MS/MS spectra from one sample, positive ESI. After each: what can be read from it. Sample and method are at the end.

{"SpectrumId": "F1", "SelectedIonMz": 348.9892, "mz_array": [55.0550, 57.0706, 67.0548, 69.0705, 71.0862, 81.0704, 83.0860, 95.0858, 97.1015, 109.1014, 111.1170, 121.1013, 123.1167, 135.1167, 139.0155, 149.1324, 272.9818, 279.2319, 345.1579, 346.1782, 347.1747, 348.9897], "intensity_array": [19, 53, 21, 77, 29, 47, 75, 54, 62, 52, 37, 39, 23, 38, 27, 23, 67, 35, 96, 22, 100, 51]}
Low-mass fragments fit 135.1167 C10H15+, 123.1167 C9H15+, 121.1013 C9H13+, 111.1170 C8H15+, 109.1014 C8H13+, 97.1015 C7H13+, 95.0858 C7H11+, 83.0860 C6H11+, 81.0704 C6H9+, 71.0862 C5H11+, 69.0705 C5H9+, 67.0548 C5H7+. It comes off at 2338 s.

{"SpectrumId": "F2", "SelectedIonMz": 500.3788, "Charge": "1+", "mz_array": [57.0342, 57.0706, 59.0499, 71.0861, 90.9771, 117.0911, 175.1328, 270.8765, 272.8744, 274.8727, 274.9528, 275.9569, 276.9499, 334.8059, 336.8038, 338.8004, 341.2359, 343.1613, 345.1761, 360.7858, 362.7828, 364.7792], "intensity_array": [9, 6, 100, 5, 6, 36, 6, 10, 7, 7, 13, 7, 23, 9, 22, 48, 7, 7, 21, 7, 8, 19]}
Ion formula probably C24H54NO9+. This scan alone may not settle the call. Some main peaks are unassigned, so the spectrum may be mixed. It comes off at 2339 s.

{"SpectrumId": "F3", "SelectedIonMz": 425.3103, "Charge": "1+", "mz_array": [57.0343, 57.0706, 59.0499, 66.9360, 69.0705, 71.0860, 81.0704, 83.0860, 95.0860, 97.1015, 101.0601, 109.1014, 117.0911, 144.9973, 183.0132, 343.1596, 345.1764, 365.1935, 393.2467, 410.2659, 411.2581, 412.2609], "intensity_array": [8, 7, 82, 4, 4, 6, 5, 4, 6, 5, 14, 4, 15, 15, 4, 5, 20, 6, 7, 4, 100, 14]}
The ion is C21H45O8+. Some main peaks are unassigned, so the spectrum may be mixed. It comes off at 2341 s.

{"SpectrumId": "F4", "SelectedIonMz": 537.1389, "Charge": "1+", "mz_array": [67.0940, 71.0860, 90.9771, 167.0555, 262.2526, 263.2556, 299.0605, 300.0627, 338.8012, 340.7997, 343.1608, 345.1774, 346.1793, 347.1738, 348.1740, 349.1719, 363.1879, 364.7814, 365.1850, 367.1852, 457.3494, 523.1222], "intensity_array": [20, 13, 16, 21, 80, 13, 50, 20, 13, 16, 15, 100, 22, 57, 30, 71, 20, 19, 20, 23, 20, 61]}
Ion formula probably C28H25O11+. The call may need more than this one scan. Some main peaks are unassigned, so the spectrum may be mixed. It comes off at 2341 s.

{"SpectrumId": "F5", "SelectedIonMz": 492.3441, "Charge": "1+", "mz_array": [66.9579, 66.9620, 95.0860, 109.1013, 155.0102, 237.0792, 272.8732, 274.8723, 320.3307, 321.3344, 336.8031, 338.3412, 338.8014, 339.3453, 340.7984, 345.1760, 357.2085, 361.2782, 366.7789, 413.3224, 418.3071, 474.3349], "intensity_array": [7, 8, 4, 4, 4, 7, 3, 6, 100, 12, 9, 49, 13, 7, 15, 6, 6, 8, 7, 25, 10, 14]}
The ion is C25H51NO6P+. This scan alone may not settle the call. It comes off at 2339 s.

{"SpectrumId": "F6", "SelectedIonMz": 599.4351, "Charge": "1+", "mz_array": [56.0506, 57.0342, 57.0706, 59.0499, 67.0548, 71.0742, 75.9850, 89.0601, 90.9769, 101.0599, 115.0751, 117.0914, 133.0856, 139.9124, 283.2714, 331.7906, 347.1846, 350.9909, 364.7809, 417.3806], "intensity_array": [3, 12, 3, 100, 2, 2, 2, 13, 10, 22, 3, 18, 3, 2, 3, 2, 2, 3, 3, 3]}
Tentatively CC(O)COC(C)COC(C)COC(C)COC(C)COCC(C)OCC(C)OCC(C)OCC(C)OCC(C)O or a related isomer (C30H62O11, [M+H]+). Likely class: Organooxygen compounds. It comes off at 2340 s.
Candidates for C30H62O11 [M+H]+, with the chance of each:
  PPG (10), CC(O)COC(C)COC(C)COC(C)COC(C)COC(C)COC(C)COC(C)COC(C)COC(C)CO 0.30
  CC(O)COC(C)COC(C)COC(C)COC(C)COCC(C)OCC(C)OCC(C)OCC(C)OCC(C)O 0.13
  other 0.57
Peaks:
  57.0342 C3H5O+
  59.0499 C3H7O+
  89.0601 C4H9O2+
  101.0599 C5H9O2+
  117.0914 C6H13O2+

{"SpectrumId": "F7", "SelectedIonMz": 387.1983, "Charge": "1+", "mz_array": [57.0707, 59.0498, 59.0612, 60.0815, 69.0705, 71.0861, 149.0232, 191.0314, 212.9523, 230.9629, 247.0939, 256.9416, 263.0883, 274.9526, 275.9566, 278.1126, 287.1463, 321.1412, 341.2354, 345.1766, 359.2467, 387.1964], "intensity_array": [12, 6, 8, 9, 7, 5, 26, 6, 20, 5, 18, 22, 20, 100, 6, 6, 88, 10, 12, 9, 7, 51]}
Low-mass fragments fit 71.0861 C5H11+, 69.0705 C5H9+, 60.0815 C3H10N+, 59.0498 C3H7O+. It comes off at 2338 s.

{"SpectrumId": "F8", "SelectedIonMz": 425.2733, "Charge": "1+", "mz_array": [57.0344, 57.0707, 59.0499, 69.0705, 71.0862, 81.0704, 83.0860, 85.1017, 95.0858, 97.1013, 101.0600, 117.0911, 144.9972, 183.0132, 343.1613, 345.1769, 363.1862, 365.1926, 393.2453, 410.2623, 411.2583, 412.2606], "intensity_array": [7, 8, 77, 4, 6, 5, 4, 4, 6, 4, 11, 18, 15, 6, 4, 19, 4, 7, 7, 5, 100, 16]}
Low-mass fragments fit 117.0911 C6H13O2+, 101.0600 C5H9O2+, 95.0858 C7H11+, 71.0862 C5H11+. It comes off at 2340 s.

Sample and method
Source: Bathymodiolus gladius
Acquired on: Q Exactive
Preparation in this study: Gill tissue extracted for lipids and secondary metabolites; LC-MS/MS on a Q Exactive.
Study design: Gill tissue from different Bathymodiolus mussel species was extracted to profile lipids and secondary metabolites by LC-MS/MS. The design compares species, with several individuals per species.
Material: gill tissue
Project: Bathymodiolus comp
MassIVE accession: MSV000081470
